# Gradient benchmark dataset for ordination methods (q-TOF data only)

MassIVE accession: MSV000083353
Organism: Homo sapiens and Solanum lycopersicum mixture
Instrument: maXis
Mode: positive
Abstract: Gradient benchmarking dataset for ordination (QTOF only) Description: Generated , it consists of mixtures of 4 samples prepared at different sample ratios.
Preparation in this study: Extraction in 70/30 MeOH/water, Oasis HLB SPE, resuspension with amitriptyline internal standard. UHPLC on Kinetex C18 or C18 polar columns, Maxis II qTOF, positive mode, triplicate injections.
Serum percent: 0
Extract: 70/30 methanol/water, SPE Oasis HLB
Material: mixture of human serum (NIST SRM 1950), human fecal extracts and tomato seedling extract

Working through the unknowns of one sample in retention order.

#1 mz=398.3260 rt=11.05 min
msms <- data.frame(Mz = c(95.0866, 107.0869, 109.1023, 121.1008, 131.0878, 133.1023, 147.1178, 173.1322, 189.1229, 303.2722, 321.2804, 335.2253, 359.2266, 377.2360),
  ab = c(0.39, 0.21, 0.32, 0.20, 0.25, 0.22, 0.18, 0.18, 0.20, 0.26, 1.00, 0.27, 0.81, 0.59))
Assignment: Likely formula C23H40O4 ([M+NH4]+, ion C23H44NO4+). Estimated probability 0.88.
Peaks: 95.0866 C7H11+ | 107.0869 C8H11+ | 109.1023 C8H13+ | 121.1008 C9H13+ | 133.1023 C10H13+ | 147.1178 C11H15+ | 321.2804 C21H37O2+ (loss of C2H7NO2)
Chance of each structure for C23H40O4 [M+NH4]+: Persin, CCCCCC=CCC=CCCCCCCCC(=O)CC(O)COC(C)=O (0.17) | not listed (0.83)

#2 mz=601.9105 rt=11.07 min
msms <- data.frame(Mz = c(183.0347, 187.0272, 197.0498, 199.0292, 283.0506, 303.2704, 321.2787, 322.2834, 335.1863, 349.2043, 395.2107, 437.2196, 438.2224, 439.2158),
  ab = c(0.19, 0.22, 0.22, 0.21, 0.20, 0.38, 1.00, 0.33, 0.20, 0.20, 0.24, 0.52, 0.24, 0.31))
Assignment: Unknown.

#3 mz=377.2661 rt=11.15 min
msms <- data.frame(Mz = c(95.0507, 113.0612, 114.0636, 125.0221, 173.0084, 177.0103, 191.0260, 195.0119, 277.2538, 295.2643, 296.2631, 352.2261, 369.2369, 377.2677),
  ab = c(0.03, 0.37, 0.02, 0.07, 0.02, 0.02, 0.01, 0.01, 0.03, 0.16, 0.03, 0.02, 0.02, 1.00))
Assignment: By mass alone: 113.0612 C6H9O2+, 95.0507 C6H7O+.

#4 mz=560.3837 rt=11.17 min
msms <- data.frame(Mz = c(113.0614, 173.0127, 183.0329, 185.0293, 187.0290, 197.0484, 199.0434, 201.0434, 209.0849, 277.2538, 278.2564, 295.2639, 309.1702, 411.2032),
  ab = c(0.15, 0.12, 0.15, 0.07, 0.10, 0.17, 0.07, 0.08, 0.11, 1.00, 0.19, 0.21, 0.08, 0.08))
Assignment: By mass alone: 113.0614 C6H9O2+.

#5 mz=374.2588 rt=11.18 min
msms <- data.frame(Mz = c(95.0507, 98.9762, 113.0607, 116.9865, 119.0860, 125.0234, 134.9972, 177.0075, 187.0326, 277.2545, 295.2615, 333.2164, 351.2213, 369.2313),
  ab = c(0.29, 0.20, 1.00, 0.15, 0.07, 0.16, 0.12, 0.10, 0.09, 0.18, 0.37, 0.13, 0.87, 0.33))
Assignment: By mass alone: 119.0860 C9H11+, 113.0607 C6H9O2+, 95.0507 C6H7O+.

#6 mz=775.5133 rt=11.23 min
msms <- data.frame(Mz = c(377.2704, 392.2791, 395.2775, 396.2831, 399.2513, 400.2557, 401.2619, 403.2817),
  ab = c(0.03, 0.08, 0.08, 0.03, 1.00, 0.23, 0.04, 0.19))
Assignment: Tentative composition C46H72NaO8+. Estimated probability 0.60.
Peaks: 399.2513 C23H36NaO4+ | 403.2817 C23H40NaO4+

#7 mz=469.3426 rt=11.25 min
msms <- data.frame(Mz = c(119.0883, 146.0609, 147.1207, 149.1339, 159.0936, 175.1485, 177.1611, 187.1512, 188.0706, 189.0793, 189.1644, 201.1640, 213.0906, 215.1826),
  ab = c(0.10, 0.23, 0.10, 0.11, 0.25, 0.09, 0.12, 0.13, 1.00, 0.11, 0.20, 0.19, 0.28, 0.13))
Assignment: Tentatively the lipid FA 18:1 amide of tryptophan (C29H44N2O3, [M+H]+). Estimated probability 0.57.
Peaks: 146.0609 C9H8NO+ | 149.1339 C11H17+ | 159.0936 C10H11N2+ | 175.1485 C13H19+ | 177.1611 C8H21N2O2+ | 188.0706 C11H10NO2+ | 189.0793 C11H11NO2+• | 189.1644 C14H21+ | 201.1640 C15H21+

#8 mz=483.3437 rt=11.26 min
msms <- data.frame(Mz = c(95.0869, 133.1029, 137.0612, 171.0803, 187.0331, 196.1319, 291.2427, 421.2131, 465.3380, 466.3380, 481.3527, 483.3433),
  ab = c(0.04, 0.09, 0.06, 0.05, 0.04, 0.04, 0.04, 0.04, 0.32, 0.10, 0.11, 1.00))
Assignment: By mass alone: 133.1029 C10H13+, 95.0869 C7H11+.

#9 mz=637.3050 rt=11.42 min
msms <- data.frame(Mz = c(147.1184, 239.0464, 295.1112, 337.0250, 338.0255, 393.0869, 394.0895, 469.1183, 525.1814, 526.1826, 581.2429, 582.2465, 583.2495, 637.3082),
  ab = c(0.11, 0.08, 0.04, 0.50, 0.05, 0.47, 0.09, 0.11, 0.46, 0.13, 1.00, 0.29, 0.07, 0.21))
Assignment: Tentative composition C33H51O8P2+. Estimated probability 0.58.
Peaks: 147.1184 C11H15+ | 239.0464 C4H17O7P2+ | 337.0250 C11H15O8P2+ | 393.0869 C15H23O8P2+ | 469.1183 C21H27O8P2+ (loss of C12H24) | 525.1814 C25H35O8P2+ (loss of C8H16) | 581.2429 C29H43O8P2+ (loss of C4H8) | 637.3082 C33H51O8P2+ precursor
Chance of each structure for C33H50O8P2 [M+H]+: CC(C)(C)c1ccc(OP2(=O)OCC3(CO2)COP(=O)(Oc2ccc(C(C)(C)C)cc2C(C)(C)C)OC3)c(C(C)(C)C)c1 (0.47) | not listed (0.53)

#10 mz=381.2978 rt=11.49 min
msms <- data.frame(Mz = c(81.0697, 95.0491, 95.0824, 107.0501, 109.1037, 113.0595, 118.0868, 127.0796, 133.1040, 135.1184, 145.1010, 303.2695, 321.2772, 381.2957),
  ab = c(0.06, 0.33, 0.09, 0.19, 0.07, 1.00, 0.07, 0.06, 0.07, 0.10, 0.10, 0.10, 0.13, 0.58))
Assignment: Neutral losses: C2H4O2 to 321.2772. By mass alone: 135.1184 C10H15+, 118.0868 C5H12NO2+, 107.0501 C7H7O+, 81.0697 C6H9+.

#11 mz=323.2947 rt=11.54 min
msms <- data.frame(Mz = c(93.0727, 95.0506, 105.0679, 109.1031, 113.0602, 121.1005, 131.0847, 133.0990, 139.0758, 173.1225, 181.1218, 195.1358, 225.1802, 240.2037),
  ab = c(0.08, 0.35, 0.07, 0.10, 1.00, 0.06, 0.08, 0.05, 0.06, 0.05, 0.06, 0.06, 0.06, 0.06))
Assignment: Tentative composition C21H39O2+. Estimated probability 0.81.
Peaks: 95.0506 C6H7O+ | 113.0602 C6H9O2+ | 139.0758 C8H11O2+ (loss of C13H28)
Chance of each structure for C21H38O2 [M+H]+: pentadecyl (E)-3-cyclopropylprop-2-enoate, CCCCCCCCCCCCCCCOC(=O)C=CC1CC1 (0.06) | hexyl 3,7,11-trimethyldodeca-2,4-dienoate, CCCCCCOC(=O)C=C(C)C=CCC(C)CCCC(C)C (0.04) | not listed (0.90)

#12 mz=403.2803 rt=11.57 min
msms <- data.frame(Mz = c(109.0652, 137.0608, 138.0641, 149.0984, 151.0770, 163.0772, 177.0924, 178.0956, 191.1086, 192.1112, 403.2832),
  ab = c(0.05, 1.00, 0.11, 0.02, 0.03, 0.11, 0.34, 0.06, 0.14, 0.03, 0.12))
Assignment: Candidate ion formulas, none certain: C20H39N2O6+ 0.59. If right, neutral C20H38N2O6, [M+H]+. Under C20H39N2O6+: peaks explained: 191.1086 C12H15O2+, 177.0924 C11H13O2+, 163.0772 C10H11O2+, 137.0608 C8H9O2+, 109.0652 C7H9O+.

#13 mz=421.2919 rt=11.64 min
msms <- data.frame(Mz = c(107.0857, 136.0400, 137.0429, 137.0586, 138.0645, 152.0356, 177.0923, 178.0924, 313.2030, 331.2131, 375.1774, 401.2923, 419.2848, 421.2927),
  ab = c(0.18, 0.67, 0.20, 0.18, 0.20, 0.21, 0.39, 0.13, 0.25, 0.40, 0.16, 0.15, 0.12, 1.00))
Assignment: By mass alone: 107.0857 C8H11+.

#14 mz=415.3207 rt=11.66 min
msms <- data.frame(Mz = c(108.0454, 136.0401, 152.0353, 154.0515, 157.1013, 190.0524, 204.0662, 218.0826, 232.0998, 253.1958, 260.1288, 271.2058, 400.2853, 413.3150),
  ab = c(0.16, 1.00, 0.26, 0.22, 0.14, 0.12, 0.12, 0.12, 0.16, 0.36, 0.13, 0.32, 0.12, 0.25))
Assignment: Tentative composition C27H43O3+. Much of the strong signal is not assigned to this ion.

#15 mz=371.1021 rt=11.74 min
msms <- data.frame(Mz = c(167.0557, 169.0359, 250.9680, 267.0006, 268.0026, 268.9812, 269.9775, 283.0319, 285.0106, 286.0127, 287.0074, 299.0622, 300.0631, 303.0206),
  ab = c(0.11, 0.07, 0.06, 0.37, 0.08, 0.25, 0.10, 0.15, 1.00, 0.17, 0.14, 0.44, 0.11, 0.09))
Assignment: Likely siloxane background ion. Estimated probability 0.95.

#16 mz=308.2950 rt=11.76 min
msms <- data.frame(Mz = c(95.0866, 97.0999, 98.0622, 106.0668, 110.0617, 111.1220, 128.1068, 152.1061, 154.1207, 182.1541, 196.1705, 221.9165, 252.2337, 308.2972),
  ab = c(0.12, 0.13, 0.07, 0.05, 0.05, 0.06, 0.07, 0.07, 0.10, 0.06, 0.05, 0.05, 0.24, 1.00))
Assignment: Tentatively the lipid FA 16:2 amide of isobutylamine (C20H37NO, [M+H]+). Estimated probability 0.70.
Peaks: 95.0866 C7H11+ | 106.0668 C7H8N+ | 110.0617 C6H8NO+ (loss of C14H30) | 128.1068 C7H14NO+ (loss of C13H24) | 182.1541 C11H20NO+ (loss of C9H18) | 196.1705 C12H22NO+ (loss of C8H16) | 252.2337 C16H30NO+ (loss of C4H8) | 308.2972 C20H38NO+ precursor

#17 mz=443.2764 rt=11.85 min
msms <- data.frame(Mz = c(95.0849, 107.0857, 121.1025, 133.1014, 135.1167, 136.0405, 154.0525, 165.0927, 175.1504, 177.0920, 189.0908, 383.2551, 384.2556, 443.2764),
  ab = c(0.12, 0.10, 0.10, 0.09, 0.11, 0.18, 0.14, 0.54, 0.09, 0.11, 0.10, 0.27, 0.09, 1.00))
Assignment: Tentative composition C25H40NaO5+. This scan alone may not settle the call.

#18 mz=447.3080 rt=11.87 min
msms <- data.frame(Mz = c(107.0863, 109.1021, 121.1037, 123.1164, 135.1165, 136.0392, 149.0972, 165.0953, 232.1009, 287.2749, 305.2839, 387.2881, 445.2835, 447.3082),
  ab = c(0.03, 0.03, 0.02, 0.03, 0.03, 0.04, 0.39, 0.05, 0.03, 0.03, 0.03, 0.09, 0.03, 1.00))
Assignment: Neutral losses: C2H4O2 to 387.2881. By mass alone: 109.1021 C8H13+, 107.0863 C8H11+.

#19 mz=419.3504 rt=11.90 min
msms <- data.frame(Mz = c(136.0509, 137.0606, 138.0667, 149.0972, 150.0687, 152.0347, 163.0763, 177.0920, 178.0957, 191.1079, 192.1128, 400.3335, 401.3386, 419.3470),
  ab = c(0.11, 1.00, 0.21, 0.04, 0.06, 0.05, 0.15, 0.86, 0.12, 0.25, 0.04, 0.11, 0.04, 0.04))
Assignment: Tentatively Cc1cc(O)cc2c1OC(C)(CCCC(C)CCCC(C)CCCC(C)CO)CC2 or a related isomer (C27H46O3, [M+H]+). Estimated probability 0.52.
Peaks: 137.0606 C8H9O2+ | 149.0972 C10H13O+ | 163.0763 C10H11O2+ | 177.0920 C11H13O2+ | 191.1079 C12H15O2+ | 400.3335 C27H44O2+•
Chance of each structure for C27H46O3 [M+H]+: Cc1cc(O)cc2c1OC(C)(CCCC(C)CCCC(C)CCCC(C)CO)CC2 (0.49) | not listed (0.51)

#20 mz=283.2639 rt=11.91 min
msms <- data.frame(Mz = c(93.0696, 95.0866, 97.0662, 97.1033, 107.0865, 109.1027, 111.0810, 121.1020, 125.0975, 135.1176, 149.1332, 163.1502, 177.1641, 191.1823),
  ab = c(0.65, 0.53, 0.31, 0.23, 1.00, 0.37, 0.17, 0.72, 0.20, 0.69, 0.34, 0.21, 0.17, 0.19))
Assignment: Likely formula C18H34O2 ([M+H]+, ion C18H35O2+). Estimated probability 0.86.
Peaks: 93.0696 C7H9+ (loss of C11H26O2) | 95.0866 C7H11+ (loss of C11H24O2) | 97.0662 C6H9O+ (loss of C12H26O) | 107.0865 C8H11+ (loss of C10H24O2) | 109.1027 C8H13+ (loss of C10H22O2) | 111.0810 C7H11O+ (loss of C11H24O) | 121.1020 C9H13+ (loss of C9H22O2) | 125.0975 C8H13O+ (loss of C10H22O) | 135.1176 C10H15+ (loss of C8H20O2) | 149.1332 C11H17+ (loss of C7H18O2)

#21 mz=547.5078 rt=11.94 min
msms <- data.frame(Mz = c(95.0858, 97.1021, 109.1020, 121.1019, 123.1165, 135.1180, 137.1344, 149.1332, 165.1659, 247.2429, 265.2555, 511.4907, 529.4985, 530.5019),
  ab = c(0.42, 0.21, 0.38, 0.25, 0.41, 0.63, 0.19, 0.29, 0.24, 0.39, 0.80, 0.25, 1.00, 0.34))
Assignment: Likely formula C36H66O3 ([M+H]+, ion C36H67O3+). Estimated probability 0.73.
Peaks: 95.0858 C7H11+ | 97.1021 C7H13+ | 109.1020 C8H13+ | 121.1019 C9H13+ | 123.1165 C9H15+ | 135.1180 C10H15+ | 149.1332 C11H17+ | 247.2429 C18H31+ | 265.2555 C18H33O+ | 511.4907 C36H63O+ (loss of 2 H2O) | 529.4985 C36H65O2+ (loss of H2O)

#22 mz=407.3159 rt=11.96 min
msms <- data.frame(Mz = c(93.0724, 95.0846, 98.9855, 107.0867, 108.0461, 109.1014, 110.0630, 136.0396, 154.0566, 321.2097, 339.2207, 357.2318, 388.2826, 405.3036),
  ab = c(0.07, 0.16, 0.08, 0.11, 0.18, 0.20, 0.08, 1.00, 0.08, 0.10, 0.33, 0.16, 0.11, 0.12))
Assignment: Tentative composition C25H43O4+. Another ion of the same compound would help confirm this. Much of the strong signal is not assigned to this ion.

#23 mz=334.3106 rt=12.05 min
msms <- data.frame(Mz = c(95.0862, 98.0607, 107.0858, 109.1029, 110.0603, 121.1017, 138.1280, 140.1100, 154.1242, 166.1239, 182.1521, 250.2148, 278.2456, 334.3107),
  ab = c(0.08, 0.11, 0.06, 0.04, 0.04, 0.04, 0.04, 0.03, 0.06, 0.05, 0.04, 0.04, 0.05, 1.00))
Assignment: Tentative composition C22H40NO+. Estimated probability 0.77.
Peaks: 95.0862 C7H11+ | 98.0607 C5H8NO+ | 107.0858 C8H11+ | 109.1029 C8H13+ | 110.0603 C6H8NO+ | 121.1017 C9H13+ | 138.1280 C9H16N+ (loss of C13H24O) | 154.1242 C9H16NO+ (loss of C13H24) | 166.1239 C10H16NO+ (loss of C12H24) | 334.3107 C22H40NO+ precursor

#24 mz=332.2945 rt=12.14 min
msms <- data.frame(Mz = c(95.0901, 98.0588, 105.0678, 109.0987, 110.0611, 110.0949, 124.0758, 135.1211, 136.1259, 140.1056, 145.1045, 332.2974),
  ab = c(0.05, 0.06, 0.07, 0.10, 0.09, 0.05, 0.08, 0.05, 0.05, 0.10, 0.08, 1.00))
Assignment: Tentative composition C22H38NO+.

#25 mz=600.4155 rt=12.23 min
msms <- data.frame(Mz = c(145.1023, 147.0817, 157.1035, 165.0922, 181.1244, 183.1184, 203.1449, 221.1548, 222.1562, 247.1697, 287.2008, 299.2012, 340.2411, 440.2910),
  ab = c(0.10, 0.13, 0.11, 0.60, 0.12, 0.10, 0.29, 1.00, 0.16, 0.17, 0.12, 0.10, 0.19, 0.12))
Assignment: By mass alone: 145.1023 C11H13+.

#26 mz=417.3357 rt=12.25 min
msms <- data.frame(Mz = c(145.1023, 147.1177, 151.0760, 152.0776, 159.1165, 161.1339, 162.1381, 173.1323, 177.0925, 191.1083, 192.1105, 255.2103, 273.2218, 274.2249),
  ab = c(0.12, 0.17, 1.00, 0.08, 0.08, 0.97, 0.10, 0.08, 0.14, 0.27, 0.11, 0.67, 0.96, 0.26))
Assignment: Tentatively Tigogenin, CC1CCC2(OC1)OC1CC3C4CCC5CC(O)CCC5(C)C4CCC3(C)C1C2C or a related isomer (C27H44O3, [M+H]+). This scan alone may not settle the call. Estimated probability 0.59.
Peaks: 145.1023 C11H13+ | 147.1177 C11H15+ | 151.0760 C9H11O2+ | 161.1339 C12H17+ | 177.0925 C11H13O2+ | 191.1083 C12H15O2+ | 273.2218 C19H29O+ (loss of C8H16O2)
Chance of each structure for C27H44O3 [M+H]+: Tigogenin, CC1CCC2(OC1)OC1CC3C4CCC5CC(O)CCC5(C)C4CCC3(C)C1C2C (0.27) | CC1CCC2(OC1)OC1CC3C4CCC5CCC(O)CC5(C)C4CCC3(C)C1C2C (0.15) | CC1CCC2(OC1)OC1CC3C4CCC5CCCCC5(C)C4CC(O)C3(C)C1C2C (0.05) | CC1=C(CCC(C)CO)OC2CC3C4CCC5CC(O)CCC5(C)C4CCC3(C)C12 (0.04) | not listed (0.49)

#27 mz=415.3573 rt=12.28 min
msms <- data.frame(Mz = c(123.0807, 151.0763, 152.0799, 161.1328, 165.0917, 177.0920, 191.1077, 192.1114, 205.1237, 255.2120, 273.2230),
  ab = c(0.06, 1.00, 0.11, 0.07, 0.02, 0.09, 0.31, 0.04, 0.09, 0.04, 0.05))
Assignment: Likely formula C28H46O2 ([M+H]+, ion C28H47O2+). Estimated probability 0.70.
Peaks: 123.0807 C8H11O+ | 151.0763 C9H11O2+ | 161.1328 C12H17+ | 177.0920 C11H13O2+ | 191.1077 C12H15O2+ | 205.1237 C13H17O2+ | 255.2120 C19H27+ (loss of C9H20O2) | 273.2230 C19H29O+ (loss of C9H18O)
Chance of each structure for C28H46O2 [M+H]+: CC(C)=CCCC(C)CCCC(C)CCCC1(C)CCc2cc(O)c(C)c(C)c2O1 (0.25) | CC(C)=CCCC(C)CCCC(C)CCCC1(C)CCc2c(C)c(O)cc(C)c2O1 (0.13) | not listed (0.62)

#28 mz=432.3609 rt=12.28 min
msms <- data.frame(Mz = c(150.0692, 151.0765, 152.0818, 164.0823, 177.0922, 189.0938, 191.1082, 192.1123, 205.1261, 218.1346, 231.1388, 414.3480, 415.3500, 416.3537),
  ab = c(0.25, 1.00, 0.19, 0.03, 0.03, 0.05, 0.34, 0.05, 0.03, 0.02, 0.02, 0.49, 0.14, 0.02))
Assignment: Candidate ion formulas, none certain: C26H46N3O2+ 0.51. If right, neutral C26H45N3O2, [M+H]+. Under C26H46N3O2+: fragment formulas: 414.3480 C26H44N3O+, 191.1082 C12H15O2+, 151.0765 C9H11O2+.

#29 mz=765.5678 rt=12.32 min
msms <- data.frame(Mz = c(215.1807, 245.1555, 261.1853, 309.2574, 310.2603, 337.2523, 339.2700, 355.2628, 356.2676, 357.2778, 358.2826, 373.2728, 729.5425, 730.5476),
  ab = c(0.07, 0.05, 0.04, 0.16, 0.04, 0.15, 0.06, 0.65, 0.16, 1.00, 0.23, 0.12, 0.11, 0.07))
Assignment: Tentative composition C48H77O7+.
